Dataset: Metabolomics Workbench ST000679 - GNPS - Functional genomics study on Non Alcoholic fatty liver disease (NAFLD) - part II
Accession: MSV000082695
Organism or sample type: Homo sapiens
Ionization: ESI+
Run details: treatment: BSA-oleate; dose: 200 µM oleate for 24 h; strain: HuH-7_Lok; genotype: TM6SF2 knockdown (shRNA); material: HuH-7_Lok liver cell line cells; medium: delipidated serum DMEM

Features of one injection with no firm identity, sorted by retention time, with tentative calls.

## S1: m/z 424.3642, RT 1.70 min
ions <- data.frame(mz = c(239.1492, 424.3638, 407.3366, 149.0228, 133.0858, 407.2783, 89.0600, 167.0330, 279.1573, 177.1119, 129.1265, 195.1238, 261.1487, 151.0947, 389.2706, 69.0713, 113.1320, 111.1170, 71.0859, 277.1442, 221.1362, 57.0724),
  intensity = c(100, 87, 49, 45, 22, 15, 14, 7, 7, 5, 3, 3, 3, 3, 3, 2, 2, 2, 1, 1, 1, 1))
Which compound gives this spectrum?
Tentatively Laureth-5, CCCCCCCCCCCCOCCOCCOCCOCCOCCO or a related isomer (C22H46O6, [M+NH4]+).
Structure candidates for C22H46O6 [M+NH4]+, most likely first: Laureth-5, CCCCCCCCCCCCOCCOCCOCCOCCOCCO (0.67); CCCCCCC(C)CCCCOCCOCCOCCOCCOCCO (0.05); CCCCCCCCCC(C)COCCOCCOCCOCCOCCO (0.04); CCCCCCCCCCC(C)OCCOCCOCCOCCOCCO (0.04); other (0.20)
Peaks: m/z 239.1492 C10H23O6+ (C12H27N lost); m/z 407.3366 C22H47O6+ (NH3 lost); m/z 424.3638 precursor

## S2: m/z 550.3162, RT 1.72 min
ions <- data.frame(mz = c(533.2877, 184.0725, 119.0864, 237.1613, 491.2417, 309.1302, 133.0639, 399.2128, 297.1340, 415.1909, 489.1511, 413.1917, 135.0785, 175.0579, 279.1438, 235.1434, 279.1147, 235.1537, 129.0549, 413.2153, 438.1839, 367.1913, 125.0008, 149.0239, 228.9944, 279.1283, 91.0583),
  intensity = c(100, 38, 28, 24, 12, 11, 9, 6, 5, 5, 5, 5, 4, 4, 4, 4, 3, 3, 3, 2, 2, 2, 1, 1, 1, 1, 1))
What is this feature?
Neutral losses: NH3 to 533.2877, C3H9N to 491.2417.

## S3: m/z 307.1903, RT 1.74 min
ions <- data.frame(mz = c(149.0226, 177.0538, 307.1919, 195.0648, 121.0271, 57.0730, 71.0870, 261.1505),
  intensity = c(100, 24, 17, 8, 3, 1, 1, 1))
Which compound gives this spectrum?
Tentatively 2-O-(3-methylbutyl) 1-O-pentyl benzene-1,2-dicarboxylate, CCCCCOC(=O)c1ccccc1C(=O)OCCC(C)C or a related isomer (C18H26O4, [M+H]+).
Peaks: m/z 149.0226 C8H5O3+ (C10H22O lost); m/z 177.0538 C10H9O3+ (C8H18O lost); m/z 195.0648 C10H11O4+ (C8H16 lost); m/z 307.1919 precursor

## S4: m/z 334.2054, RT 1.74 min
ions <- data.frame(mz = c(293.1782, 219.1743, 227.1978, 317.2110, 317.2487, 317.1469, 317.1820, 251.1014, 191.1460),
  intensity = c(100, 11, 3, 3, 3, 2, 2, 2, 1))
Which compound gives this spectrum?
Tentative formulas, best first: C16H32NO4S+, score 0.77; C19H29ClN3+, score 0.23. The first would be C16H31NO4S as [M+H]+. Assuming C16H32NO4S+: assigned ions: 293.1782 C14H29O4S+, 219.1743 C15H23O+.

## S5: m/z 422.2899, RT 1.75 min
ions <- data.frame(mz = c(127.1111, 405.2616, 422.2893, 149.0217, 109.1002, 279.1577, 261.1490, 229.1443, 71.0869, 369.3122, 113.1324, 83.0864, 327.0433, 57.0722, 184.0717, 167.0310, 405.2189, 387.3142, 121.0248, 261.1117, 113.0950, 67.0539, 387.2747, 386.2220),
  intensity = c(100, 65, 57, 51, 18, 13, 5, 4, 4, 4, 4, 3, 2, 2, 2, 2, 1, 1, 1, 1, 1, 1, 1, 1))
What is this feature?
Likely formula C24H36O5 ([M+NH4]+, ion C24H40NO5+).
Peaks: m/z 109.1002 C8H13+; m/z 127.1111 C8H15O+; m/z 229.1443 C12H21O4+ (C12H19NO lost); m/z 261.1490 C16H21O3+ (C8H19NO2 lost); m/z 279.1577 C16H23O4+ (C8H17NO lost); m/z 405.2616 C24H37O5+ (NH3 lost); m/z 422.2893 precursor

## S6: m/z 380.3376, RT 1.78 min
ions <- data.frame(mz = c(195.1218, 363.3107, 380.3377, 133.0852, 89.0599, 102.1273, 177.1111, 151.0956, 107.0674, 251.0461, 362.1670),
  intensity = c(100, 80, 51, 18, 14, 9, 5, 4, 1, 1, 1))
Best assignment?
[M+NH4]+ of C20H42O5; probably 3,6,9,12-Tetraoxatetracosan-1-ol, CCCCCCCCCCCCOCCOCCOCCOCCO or a near isomer.
Structure candidates for C20H42O5 [M+NH4]+, most likely first: 3,6,9,12-Tetraoxatetracosan-1-ol, CCCCCCCCCCCCOCCOCCOCCOCCO (0.79); 2-[2-[2-[2-(3-methylundecoxy)ethoxy]ethoxy]ethoxy]ethanol, CCCCCCCCC(C)CCOCCOCCOCCOCCO (0.04); other (0.17)
Peaks: m/z 151.0956 C6H15O4+; m/z 195.1218 C8H19O5+ (C12H27N lost); m/z 363.3107 C20H43O5+ (NH3 lost); m/z 380.3377 precursor

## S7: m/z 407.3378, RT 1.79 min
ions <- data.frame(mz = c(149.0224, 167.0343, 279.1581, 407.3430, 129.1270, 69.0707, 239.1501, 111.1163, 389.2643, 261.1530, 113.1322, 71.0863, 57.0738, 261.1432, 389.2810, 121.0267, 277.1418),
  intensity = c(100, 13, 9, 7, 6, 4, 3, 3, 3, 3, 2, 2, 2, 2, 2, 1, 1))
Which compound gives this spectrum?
Best ion formula, uncertain: C22H47O6+. Another ion of the same compound would help confirm this.

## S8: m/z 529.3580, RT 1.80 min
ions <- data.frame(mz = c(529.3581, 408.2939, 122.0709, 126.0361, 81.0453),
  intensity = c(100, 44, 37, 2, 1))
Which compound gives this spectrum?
Likely formula C30H49N4O2S ([M]+, ion C30H49N4O2S+).
Structure candidates for C30H49N4O2S [M]+, most likely first: CCCCCCCCC=CCCCCCCCC(=O)OCCc1sc[n+](Cc2cnc(C)nc2N)c1C (in silico) (0.14); other (0.86)
Peaks: m/z 122.0709 C6H8N3+; m/z 126.0361 C6H8NS+; m/z 408.2939 C24H42NO2S+ (C6H7N3 lost); m/z 529.3581 precursor

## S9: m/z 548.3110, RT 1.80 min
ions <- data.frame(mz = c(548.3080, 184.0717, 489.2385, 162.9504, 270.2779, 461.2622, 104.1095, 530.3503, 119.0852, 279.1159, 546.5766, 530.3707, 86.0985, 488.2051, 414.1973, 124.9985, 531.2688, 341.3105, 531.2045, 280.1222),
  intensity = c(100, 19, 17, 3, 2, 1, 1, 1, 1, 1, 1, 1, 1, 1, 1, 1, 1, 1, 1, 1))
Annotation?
Neutral losses: C3H9N to 489.2385. Fragments with one fitting formula: 119.0852 C9H11+.

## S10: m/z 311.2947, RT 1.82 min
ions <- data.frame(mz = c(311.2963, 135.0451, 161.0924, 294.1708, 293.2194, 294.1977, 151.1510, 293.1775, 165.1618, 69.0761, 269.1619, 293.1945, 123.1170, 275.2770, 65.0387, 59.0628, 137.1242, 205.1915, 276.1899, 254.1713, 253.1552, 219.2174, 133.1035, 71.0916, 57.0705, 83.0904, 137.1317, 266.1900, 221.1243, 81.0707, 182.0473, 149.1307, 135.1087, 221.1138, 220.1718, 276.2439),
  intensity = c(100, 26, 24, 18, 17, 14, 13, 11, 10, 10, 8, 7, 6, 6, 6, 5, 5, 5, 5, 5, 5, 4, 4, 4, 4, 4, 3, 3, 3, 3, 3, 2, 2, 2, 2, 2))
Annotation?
Best ion formula, uncertain: C20H39O2+. This scan alone may not settle the call.

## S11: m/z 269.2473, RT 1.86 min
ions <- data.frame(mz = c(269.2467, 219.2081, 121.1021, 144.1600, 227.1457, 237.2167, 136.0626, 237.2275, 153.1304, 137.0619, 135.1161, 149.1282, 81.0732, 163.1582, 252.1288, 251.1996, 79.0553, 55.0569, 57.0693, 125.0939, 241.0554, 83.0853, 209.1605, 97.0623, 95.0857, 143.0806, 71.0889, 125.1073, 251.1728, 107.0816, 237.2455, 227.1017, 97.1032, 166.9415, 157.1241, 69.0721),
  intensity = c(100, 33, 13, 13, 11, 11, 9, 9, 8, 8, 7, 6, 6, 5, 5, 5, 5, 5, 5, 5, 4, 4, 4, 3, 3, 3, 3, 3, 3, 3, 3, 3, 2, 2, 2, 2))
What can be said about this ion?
Best ion formula, uncertain: C17H33O2+.

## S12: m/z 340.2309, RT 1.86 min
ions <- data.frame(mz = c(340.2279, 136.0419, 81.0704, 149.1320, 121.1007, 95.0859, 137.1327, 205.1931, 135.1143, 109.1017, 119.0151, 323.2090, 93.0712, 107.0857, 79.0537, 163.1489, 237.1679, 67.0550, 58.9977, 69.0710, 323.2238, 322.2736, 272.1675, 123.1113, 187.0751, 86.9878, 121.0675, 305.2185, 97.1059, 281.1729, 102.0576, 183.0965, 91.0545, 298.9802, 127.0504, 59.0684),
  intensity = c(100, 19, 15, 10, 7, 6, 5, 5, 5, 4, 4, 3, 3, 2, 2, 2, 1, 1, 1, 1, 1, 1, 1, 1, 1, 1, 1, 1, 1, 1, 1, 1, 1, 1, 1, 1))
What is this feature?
[M+H]+ of C19H33NO2S, probably S-[(2E,6E)-farnesyl]-cysteine methyl ester, COC(=O)C(N)CSCC=C(C)CCC=C(C)CCC=C(C)C.
Structure candidates for C19H33NO2S [M+H]+, most likely first: S-[(2E,6E)-farnesyl]-cysteine methyl ester, COC(=O)C(N)CSCC=C(C)CCC=C(C)CCC=C(C)C (0.74); other (0.26)
Peaks: m/z 67.0550 C5H7+; m/z 79.0537 C6H7+; m/z 81.0704 C6H9+; m/z 95.0859 C7H11+; m/z 107.0857 C8H11+; m/z 109.1017 C8H13+; m/z 119.0151 C4H7O2S+; m/z 121.0675 C5H13OS+; m/z 121.1007 C9H13+; m/z 136.0419 C4H10NO2S+ (piece *SCC(N)C(=O)OC); m/z 137.1327 C10H17+ (piece *CC=C(C)CCC=C(C)C); m/z 149.1320 C11H17+ (C8H17NO2S lost); m/z 163.1489 C12H19+ (C7H15NO2S lost); m/z 237.1679 C15H25S+ (piece *SCC=C(C)CCC=C(C)CCC=C(C)C); m/z 272.1675 C14H26NO2S+ (piece *CC(C)=CCCC(C)=CCSCC(N)C(=O)OC); m/z 340.2279 precursor

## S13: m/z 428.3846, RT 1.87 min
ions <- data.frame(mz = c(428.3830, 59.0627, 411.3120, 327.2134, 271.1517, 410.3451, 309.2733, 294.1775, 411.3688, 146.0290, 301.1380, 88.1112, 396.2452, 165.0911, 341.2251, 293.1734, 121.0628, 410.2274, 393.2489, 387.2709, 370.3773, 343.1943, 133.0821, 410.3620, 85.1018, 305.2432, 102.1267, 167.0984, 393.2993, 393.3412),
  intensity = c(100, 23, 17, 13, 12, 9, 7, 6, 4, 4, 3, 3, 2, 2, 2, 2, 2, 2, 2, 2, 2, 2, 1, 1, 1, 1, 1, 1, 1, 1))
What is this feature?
Fragments with one fitting formula: 88.1112 C5H14N+, 85.1018 C6H13+.

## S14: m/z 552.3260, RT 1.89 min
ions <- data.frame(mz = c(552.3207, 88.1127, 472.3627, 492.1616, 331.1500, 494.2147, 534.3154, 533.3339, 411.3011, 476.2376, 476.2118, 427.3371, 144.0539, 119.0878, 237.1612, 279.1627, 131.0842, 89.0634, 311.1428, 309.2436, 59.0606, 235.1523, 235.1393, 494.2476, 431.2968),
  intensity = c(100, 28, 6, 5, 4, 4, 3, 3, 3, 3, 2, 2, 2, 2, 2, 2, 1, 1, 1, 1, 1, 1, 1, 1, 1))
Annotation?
Neutral losses: H2O to 534.3154. Fragments with one fitting formula: 88.1127 C5H14N+.

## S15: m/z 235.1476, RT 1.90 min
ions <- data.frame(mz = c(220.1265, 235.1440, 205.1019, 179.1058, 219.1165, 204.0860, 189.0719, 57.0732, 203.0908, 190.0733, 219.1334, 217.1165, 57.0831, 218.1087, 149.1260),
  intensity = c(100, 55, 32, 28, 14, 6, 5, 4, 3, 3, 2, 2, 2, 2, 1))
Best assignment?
Best ion formula, uncertain: C18H19+. May be an in-source fragment.

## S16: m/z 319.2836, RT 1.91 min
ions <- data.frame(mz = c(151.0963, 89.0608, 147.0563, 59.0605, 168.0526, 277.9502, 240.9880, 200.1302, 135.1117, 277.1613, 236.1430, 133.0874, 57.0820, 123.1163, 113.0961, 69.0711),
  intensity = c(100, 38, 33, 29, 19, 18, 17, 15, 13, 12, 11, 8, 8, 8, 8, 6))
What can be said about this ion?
Fragments with one fitting formula: 113.0961 C7H13O+, 59.0605 C2H7N2+.
